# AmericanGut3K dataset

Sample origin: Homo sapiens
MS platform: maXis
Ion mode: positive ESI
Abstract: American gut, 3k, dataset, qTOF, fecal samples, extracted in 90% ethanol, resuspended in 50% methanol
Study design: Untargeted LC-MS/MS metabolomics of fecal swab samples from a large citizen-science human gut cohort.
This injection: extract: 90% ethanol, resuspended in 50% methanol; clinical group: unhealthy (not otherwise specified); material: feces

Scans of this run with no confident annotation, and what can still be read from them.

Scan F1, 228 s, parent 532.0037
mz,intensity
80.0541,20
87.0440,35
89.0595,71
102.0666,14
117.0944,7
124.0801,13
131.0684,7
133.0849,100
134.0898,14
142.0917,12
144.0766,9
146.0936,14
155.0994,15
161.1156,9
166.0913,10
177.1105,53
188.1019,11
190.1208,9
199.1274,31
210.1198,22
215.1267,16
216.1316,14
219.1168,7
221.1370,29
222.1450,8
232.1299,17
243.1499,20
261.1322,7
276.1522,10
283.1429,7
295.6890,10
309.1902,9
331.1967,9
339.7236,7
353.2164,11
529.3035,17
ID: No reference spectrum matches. Formula: undetermined. Low-mass fragments fit 89.0595 C4H9O2+, 87.0440 C4H7O2+. Commonly read as 89.0595 (polyethylene glycol unit), though other structures fit.

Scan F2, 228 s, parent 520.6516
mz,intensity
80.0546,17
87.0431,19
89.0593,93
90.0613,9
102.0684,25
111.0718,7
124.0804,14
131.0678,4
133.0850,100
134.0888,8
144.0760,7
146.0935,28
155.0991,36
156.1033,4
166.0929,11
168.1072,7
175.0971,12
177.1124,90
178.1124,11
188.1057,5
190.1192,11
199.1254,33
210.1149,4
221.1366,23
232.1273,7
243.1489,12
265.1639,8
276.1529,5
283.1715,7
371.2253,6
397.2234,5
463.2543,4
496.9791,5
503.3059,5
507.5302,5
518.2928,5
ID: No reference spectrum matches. Formula: undetermined. Low-mass fragments fit 144.0760 C5H10N3O2+, 89.0593 C4H9O2+, 87.0431 C4H7O2+. Commonly read as 89.0593 (polyethylene glycol unit), though other structures fit.

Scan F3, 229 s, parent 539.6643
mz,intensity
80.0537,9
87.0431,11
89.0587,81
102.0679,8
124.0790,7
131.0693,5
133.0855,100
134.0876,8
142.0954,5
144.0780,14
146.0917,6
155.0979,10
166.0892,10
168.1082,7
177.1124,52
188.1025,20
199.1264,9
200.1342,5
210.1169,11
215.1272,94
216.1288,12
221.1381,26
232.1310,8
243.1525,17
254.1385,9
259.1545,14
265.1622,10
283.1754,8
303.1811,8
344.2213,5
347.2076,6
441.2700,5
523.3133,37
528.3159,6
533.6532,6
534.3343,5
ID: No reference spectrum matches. Formula: undetermined. Low-mass fragments fit 146.0917 C5H12N3O2+, 89.0587 C4H9O2+, 87.0431 C4H7O2+. Commonly read as 89.0587 (polyethylene glycol unit), though other structures fit.

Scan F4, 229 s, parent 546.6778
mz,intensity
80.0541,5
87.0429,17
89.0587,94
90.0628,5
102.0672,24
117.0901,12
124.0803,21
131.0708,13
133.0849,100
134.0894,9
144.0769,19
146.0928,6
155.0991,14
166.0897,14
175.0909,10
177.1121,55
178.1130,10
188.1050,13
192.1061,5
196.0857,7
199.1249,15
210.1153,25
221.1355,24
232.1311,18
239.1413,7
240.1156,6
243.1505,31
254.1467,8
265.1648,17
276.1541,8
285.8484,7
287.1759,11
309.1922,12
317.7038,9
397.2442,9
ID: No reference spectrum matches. Formula: undetermined. Low-mass fragments fit 131.0708 C6H11O3+, 89.0587 C4H9O2+, 87.0429 C4H7O2+. Commonly read as 89.0587 (polyethylene glycol unit), though other structures fit.

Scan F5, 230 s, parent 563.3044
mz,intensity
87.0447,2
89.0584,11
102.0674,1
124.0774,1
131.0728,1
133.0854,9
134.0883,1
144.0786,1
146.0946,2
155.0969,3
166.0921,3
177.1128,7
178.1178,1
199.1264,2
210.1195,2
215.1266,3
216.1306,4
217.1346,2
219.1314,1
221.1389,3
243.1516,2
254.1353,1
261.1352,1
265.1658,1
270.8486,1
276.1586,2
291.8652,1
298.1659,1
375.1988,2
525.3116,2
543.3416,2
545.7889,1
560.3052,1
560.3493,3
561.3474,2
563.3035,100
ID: Best ion formula, uncertain: C27H47O12+. A better scan would help confirm this.

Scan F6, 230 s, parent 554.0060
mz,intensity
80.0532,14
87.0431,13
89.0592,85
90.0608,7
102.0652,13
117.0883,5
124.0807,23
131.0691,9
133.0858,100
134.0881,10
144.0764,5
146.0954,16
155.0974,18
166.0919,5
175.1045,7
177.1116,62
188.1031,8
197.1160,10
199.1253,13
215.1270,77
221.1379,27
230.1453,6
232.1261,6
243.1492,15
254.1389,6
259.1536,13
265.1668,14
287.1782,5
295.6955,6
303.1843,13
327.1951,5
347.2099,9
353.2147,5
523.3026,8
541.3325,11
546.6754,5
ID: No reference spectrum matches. Formula: undetermined. Low-mass fragments fit 146.0954 C10H12N+, 102.0652 C3H8N3O+, 89.0592 C4H9O2+, 87.0431 C4H7O2+. Commonly read as 89.0592 (polyethylene glycol unit), though other structures fit.

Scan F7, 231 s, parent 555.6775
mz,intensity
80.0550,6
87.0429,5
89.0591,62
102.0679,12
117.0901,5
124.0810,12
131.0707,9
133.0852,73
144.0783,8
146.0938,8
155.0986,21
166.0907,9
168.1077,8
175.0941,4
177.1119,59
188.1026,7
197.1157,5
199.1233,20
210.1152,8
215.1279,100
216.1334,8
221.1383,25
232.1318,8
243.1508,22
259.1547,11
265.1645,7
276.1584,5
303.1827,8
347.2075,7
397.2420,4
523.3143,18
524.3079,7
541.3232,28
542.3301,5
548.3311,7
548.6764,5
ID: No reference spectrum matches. Formula: undetermined. Low-mass fragments fit 131.0707 C6H11O3+, 89.0591 C4H9O2+, 87.0429 C4H7O2+. Commonly read as 89.0591 (polyethylene glycol unit), though other structures fit.

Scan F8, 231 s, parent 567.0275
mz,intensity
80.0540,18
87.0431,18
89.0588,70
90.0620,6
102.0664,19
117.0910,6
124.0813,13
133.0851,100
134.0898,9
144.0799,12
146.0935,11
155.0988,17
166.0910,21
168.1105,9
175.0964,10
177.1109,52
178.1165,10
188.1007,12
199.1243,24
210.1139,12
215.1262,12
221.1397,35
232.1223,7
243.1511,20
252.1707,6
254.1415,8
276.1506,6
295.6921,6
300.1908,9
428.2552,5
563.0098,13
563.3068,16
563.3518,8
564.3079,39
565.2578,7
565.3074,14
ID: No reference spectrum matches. Formula: undetermined. Low-mass fragments fit 144.0799 C10H10N+, 117.0910 C6H13O2+, 89.0588 C4H9O2+, 87.0431 C4H7O2+. Commonly read as 89.0588 (polyethylene glycol unit), though other structures fit.

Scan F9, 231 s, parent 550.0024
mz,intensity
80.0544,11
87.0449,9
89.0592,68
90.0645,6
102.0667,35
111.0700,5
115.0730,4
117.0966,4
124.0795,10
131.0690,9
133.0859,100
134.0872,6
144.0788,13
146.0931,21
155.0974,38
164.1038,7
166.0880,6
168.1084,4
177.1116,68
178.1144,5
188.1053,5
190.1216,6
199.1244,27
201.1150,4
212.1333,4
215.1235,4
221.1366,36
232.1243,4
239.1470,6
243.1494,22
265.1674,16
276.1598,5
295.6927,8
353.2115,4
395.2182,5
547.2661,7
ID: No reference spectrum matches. Formula: undetermined. Low-mass fragments fit 89.0592 C4H9O2+. Commonly read as 89.0592 (polyethylene glycol unit), though other structures fit.

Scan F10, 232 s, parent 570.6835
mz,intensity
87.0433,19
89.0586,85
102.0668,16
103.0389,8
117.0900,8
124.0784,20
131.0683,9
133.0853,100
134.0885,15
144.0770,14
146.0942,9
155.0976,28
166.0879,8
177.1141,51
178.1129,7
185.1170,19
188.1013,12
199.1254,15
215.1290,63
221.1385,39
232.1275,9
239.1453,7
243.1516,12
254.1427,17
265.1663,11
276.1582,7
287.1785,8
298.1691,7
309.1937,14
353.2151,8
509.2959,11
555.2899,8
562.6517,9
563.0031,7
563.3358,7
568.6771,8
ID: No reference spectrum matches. Formula: undetermined. Low-mass fragments fit 103.0389 C4H7O3+, 89.0586 C4H9O2+, 87.0433 C4H7O2+. Commonly read as 89.0586 (polyethylene glycol unit), though other structures fit.

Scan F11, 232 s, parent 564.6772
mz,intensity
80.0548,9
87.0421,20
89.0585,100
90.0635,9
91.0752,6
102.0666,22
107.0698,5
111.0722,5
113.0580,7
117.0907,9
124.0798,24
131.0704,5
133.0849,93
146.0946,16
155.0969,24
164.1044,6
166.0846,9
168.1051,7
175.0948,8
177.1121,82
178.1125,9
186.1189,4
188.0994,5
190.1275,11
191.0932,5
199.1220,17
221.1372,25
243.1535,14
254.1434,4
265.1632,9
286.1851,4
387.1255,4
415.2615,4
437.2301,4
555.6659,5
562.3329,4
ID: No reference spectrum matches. Formula: undetermined. Low-mass fragments fit 91.0752 C4H11O2+, 89.0585 C4H9O2+. Commonly read as 89.0585 (polyethylene glycol unit), though other structures fit.

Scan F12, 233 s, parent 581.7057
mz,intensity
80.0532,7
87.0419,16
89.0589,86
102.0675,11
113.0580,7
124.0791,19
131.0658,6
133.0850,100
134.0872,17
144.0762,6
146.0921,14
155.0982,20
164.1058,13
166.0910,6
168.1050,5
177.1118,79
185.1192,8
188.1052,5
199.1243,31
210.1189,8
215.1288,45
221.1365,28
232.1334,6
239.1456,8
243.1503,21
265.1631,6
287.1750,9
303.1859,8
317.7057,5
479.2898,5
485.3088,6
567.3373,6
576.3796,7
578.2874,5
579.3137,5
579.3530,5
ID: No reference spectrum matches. Formula: undetermined. Low-mass fragments fit 144.0762 C5H10N3O2+, 89.0589 C4H9O2+. Commonly read as 89.0589 (polyethylene glycol unit), though other structures fit.

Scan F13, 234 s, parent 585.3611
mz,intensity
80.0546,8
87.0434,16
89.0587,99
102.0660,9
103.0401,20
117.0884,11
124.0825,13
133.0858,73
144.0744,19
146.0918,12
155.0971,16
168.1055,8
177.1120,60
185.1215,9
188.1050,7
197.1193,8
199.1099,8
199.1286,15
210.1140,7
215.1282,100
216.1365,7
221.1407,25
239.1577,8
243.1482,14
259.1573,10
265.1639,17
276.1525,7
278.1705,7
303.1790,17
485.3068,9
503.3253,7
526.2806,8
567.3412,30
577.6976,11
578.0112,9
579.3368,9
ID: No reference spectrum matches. Formula: undetermined. Low-mass fragments fit 146.0918 C5H12N3O2+, 89.0587 C4H9O2+, 87.0434 C4H7O2+. Commonly read as 89.0587 (polyethylene glycol unit), though other structures fit.

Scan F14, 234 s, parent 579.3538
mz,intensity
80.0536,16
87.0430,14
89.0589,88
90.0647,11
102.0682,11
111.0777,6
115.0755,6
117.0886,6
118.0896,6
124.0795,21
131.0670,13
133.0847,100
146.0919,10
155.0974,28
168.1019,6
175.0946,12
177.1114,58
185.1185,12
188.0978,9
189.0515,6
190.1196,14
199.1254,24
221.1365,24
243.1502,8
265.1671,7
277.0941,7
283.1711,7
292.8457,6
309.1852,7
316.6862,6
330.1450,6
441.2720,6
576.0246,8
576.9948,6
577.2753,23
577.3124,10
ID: Best ion formula, uncertain: C32H51O9+. A better scan would help confirm this. (p = 0.86).
Peak assignments: m/z 87.0430 C4H7O2+ | m/z 115.0755 C6H11O2+ | m/z 309.1852 C21H25O2+

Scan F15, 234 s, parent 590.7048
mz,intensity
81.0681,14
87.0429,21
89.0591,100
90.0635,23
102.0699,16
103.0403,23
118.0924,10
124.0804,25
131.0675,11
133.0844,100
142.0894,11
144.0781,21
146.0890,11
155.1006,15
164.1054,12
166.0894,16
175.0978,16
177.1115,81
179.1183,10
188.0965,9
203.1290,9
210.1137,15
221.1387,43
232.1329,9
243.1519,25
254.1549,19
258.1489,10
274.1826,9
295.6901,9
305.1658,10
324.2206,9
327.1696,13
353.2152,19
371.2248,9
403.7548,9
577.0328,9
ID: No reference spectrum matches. Formula: undetermined. Low-mass fragments fit 89.0591 C4H9O2+, 87.0429 C4H7O2+. Commonly read as 89.0591 (polyethylene glycol unit), though other structures fit.

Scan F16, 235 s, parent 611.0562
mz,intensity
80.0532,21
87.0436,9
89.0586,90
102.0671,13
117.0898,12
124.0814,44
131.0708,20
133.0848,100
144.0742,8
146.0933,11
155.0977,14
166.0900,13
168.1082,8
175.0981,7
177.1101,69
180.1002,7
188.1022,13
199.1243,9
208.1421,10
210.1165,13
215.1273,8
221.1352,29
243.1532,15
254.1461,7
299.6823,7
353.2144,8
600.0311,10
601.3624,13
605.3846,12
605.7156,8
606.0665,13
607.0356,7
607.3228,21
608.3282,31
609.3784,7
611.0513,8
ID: Best ion formula, uncertain: C25H23BrF3N4O4S+. A better scan would help confirm this. (p = 0.82).
Structure candidates for C25H22BrF3N4O4S [M+H]+, most likely first: Saprisartan, CCc1nc(C2CC2)c(C(N)=O)n1Cc1ccc2oc(-c3ccccc3NS(=O)(=O)C(F)(F)F)c(Br)c2c1, p=0.18 | something else, p=0.82
Peak assignments: m/z 87.0436 C4H7O2+ | m/z 131.0708 C6H11O3+ | m/z 144.0742 C3H9F3N3+ | m/z 166.0900 C6H16NO2S+ | m/z 188.1022 C7H14N3O3+ | m/z 611.0513 precursor
